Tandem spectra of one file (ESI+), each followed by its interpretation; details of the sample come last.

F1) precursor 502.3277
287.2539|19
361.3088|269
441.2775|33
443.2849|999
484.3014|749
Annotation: Ion formula probably C26H49NO6P+. This scan alone may not settle the call. tR 7.0 min.

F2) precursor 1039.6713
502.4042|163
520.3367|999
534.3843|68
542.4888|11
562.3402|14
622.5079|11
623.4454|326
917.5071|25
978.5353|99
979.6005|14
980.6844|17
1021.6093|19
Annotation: Ion formula probably C52H101N2O14P2+. This scan alone may not settle the call. Some main peaks are unassigned, so the spectrum may be mixed. tR 7.1 min.

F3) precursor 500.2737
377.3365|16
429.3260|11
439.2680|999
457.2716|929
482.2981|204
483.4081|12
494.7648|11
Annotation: Ion formula probably C23H44NNaO7P+. This scan alone may not settle the call. tR 7.2 min.

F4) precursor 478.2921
263.1547|14
337.2445|352
417.2356|29
419.2642|104
420.3403|16
441.3924|14
459.5245|45
460.2818|999 C23H43NO6P+
Annotation: Tentatively the lipid LPE 18:2 (C23H44NO7P, [M+H]+). This scan alone may not settle the call. tR 7.2 min.

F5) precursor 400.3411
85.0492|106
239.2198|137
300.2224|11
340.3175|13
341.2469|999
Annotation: Ion formula probably C23H46NO4+. Some main peaks are unassigned, so the spectrum may be mixed. tR 7.3 min.

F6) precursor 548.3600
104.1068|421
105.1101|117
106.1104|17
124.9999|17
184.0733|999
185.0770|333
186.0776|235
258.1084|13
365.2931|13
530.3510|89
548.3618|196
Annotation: Ion formula probably C28H53NO7P+. The selected precursor is its M+2 isotope peak. tR 7.4 min.

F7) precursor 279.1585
93.0959|18
95.0853|112 C7H11+
109.1012|75 C8H13+
123.1172|85 C9H15+
137.1329|63 C10H17+
149.0233|999 C8H5O3+
173.1316|32
191.1427|29
195.1368|30
196.8171|24
224.2587|20
236.2380|42
240.1512|20
243.2117|33
261.2222|34
Annotation: [M+H]+ of C16H22O4; a weak lead is Dibutyl phthalate, CCCCOC(=O)c1ccccc1C(=O)OCCCC or something close to it. Likely class: Benzene and substituted derivatives. tR 7.4 min.
Candidates for C16H22O4 [M+H]+, with the chance of each: Dibutyl phthalate, CCCCOC(=O)c1ccccc1C(=O)OCCCC, p=0.50; Diisobutyl phthalate, CC(C)COC(=O)c1ccccc1C(=O)OCC(C)C, p=0.07; MEHP, CCCCC(CC)COC(=O)c1ccccc1C(=O)O, p=0.05; something else, p=0.38

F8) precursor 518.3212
104.1068|168 C5H14NO+
146.9818|727 C2H5NaO4P+
184.0735|14
239.2371|12
313.2737|505 C19H37O3+
335.2554|18
459.2483|999 C21H41NaO7P+
518.3224|181 C24H50NNaO7P+ (precursor)
Annotation: Tentatively the lipid LPC 16:0 (C24H50NO7P, [M+Na]+). tR 7.5 min.

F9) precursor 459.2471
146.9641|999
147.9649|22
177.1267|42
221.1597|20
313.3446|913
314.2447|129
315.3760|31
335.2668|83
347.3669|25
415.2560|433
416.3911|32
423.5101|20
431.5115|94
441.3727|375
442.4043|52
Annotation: Ion formula probably C21H41NaO7P+. This scan alone may not settle the call. tR 7.7 min.

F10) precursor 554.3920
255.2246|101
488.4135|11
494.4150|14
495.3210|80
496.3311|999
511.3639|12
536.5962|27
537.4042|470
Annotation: Ion formula probably C26H57N3O7P+. This scan alone may not settle the call. tR 7.8 min.

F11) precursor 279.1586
90.9513|20
95.0854|116 C7H11+
109.1011|62 C8H13+
123.1172|63 C9H15+
137.1324|57 C10H17+
149.0233|999 C8H5O3+
151.1481|35
162.1237|17
173.1323|34
209.1545|31
237.8004|24
243.2076|24
261.2209|49
Annotation: [M+H]+ of C16H22O4; a weak lead is Dibutyl phthalate, CCCCOC(=O)c1ccccc1C(=O)OCCCC or something close to it. Likely class: Benzene and substituted derivatives. tR 7.8 min.
Candidates for C16H22O4 [M+H]+, with the chance of each: Dibutyl phthalate, CCCCOC(=O)c1ccccc1C(=O)OCCCC, p=0.51; Diisobutyl phthalate, CC(C)COC(=O)c1ccccc1C(=O)OCC(C)C, p=0.07; MEHP, CCCCC(CC)COC(=O)c1ccccc1C(=O)O, p=0.05; something else, p=0.37

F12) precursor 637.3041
147.1169|14
239.0471|13
295.1093|12
337.0239|66 C11H15O8P2+
393.0864|157 C15H23O8P2+
469.1179|43 C21H27O8P2+
525.1804|372 C25H35O8P2+
581.2426|999 C29H43O8P2+
637.3055|129 C33H51O8P2+ (precursor)
Annotation: Ion formula probably C33H51O8P2+. Another ion of the same compound would help confirm this. tR 8.0 min.

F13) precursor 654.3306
124.9852|21
145.1804|16
150.1510|16
280.8794|15
295.3078|16
310.7596|14
337.0212|33
352.2355|16
369.1817|75 C19H30O5P+
379.0463|18
393.0848|79 C15H23O8P2+
393.8761|16
426.8337|17
469.1026|31
476.9992|19
525.1804|245 C25H35O8P2+
581.2422|999 C29H43O8P2+
598.2706|93 C29H46NO8P2+
637.3058|318 C33H51O8P2+
652.4941|20
654.3350|86 C33H54NO8P2+ (precursor)
Annotation: Ion formula probably C33H54NO8P2+. tR 8.0 min.
Candidates for C33H50O8P2 [M+NH4]+, with the chance of each: CC(C)(C)c1ccc(OP2(=O)OCC3(CO2)COP(=O)(Oc2ccc(C(C)(C)C)cc2C(C)(C)C)OC3)c(C(C)(C)C)c1, p=0.33; something else, p=0.67

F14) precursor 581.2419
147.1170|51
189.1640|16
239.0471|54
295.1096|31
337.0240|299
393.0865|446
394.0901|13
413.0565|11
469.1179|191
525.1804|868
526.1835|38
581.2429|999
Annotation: Mass differences fit C4H8 to 525.1804. By mass alone: 147.1170 C11H15+. tR 8.0 min.

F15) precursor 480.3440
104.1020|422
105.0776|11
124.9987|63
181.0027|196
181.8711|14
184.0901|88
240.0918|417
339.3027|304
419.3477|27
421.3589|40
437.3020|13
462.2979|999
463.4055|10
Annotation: Ion formula probably C24H51NO6P+. tR 8.2 min.

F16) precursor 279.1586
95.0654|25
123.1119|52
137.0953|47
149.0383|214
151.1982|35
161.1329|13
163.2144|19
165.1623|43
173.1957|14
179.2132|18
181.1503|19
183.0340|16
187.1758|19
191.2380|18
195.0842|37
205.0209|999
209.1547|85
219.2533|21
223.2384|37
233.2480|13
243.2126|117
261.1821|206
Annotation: Ion formula probably C16H23O4+. Some main peaks are unassigned, so the spectrum may be mixed. tR 8.2 min.

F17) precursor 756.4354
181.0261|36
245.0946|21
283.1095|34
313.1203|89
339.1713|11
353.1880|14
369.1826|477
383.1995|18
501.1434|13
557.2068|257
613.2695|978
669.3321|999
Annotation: Formula candidates: C48H58N3O5+ (100% of fragment height). tR 8.3 min.

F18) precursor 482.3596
104.1068|999 C5H14NO+
124.9999|38
184.0734|203 C5H15NO4P+
482.3605|586 C24H53NO6P+ (precursor)
Annotation: Probably LPC O-16:0, C24H52NO6P, as [M+H]+. tR 8.3 min.

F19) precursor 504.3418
104.1069|289 C5H14NO+
146.9819|16
445.2691|999 C21H43NaO6P+
504.3433|125 C24H52NNaO6P+ (precursor)
Annotation: Tentatively the lipid LPC O-16:0 (C24H52NO6P, [M+Na]+). tR 8.3 min.

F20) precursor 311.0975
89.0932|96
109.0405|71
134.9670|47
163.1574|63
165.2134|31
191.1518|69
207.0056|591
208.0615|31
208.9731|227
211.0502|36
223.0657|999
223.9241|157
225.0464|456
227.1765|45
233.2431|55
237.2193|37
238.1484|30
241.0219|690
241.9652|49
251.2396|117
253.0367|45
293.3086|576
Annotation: Likely siloxane background ion. This scan alone may not settle the call. tR 8.4 min.

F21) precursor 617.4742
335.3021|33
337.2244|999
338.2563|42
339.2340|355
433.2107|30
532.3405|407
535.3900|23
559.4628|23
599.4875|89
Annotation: Ion formula probably C36H66NaO6+. This scan alone may not settle the call. tR 8.5 min.

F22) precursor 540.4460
131.0708|12
133.0860|999
167.9799|10
177.1123|276
195.1231|23
221.1386|29
239.1491|56 C10H23O6+
283.1752|69 C12H27O7+
327.2015|290 C14H31O8+
479.2508|31
482.2614|12
540.4520|11 C28H62NO8+ (precursor)
Annotation: [M+NH4]+ of C28H58O8; a weak lead is CCCCCCCCCCCCCCOCCOCCOCCOCCOCCOCCOCCO or something close to it. Likely class: Organooxygen compounds. tR 8.5 min.
Candidates for C28H58O8 [M+NH4]+, with the chance of each: CCCCCCCCCCCCCCOCCOCCOCCOCCOCCOCCOCCO, p=0.51; CCCCCCCCCCCCC(C)OCCOCCOCCOCCOCCOCCOCCO (in silico), p=0.03; something else, p=0.46

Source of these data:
Source: Homo sapiens
Acquired on: LTQ Velos ETD
Preparation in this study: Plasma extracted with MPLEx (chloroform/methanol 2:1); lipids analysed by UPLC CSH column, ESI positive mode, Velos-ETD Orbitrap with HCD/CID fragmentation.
Method: LC-MS/MS lipidomics, positive mode
Material: blood plasma
Clinical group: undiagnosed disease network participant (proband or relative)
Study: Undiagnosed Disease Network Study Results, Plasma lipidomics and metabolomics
